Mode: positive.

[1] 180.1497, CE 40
[180.150,999] = C10H18N3+ (precursor), [138.091,342], [151.123,319] = C9H15N2+ (loss of CH3N), [123.092,301] = C7H11N2+ (loss of C3H7N), [70.066,290] = C4H8N+ (loss of C6H10N2), [120.081,270], [122.097,253], [137.107,220] = C8H13N2+ (loss of C2H5N), [163.123,169], [110.097,150] = C7H12N+ (loss of C3H6N2), [94.066,150] = C6H8N+ (loss of C4H10N2), [108.081,130] = C7H10N+ (loss of C3H8N2), [134.097,126], [84.082,107] = C5H10N+ (loss of C5H8N2)
Annotation?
The ion is C10H18N3+. The spectrum may be mixed. Retention time: 0.1 min.

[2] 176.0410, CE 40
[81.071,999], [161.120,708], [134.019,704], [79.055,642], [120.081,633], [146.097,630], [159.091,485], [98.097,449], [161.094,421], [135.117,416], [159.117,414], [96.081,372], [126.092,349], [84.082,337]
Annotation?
No confident match or formula. The spectrum may be mixed. Retention time: 0.6 min.

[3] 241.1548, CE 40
[181.133,999], [241.155,977] = C12H21N2O3+ (precursor), [177.139,808] = C11H17N2+ (loss of CH2O2 + H2O), [137.107,600] = C8H13N2+ (loss of C4H8O3), [135.092,492], [58.066,477] = C3H8N+ (loss of C9H13NO3), [164.107,415] = C10H14NO+ (loss of C2H7NO2), [95.061,366] = C5H7N2+ (loss of C7H14O3), [194.165,299], [71.050,216] = C4H7O+ (loss of C8H14N2O2), [70.066,195] = C4H8N+ (loss of C8H13NO3), [84.081,192] = C5H10N+ (loss of C7H11NO3), [96.081,140] = C6H10N+ (loss of C6H11NO3), [72.082,126] = C4H10N+ (loss of C8H11NO3)
What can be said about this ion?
The ion is C12H21N2O3+. Likely class: Carboxylic acids and derivatives. This scan alone may not settle the call. The spectrum may be mixed. Retention time: 0.6 min.
Possible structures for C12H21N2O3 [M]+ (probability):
- N,N-dimethyl-prolyl-proline, C[N+]1(C)CCCC1C(=O)N1CCCC1C(=O)O, p=0.29
- none of these, p=0.71

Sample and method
Species: Mus musculus
Instrument: Thermo Q Exactive Plus Orbitrap
Treatment: transverse aortic constriction
Time: 8 weeks post-surgery
Material: heart
Genotype: Fgf21 floxed control (wild type)
Method: positive ion mode, reversed phase C18
Study: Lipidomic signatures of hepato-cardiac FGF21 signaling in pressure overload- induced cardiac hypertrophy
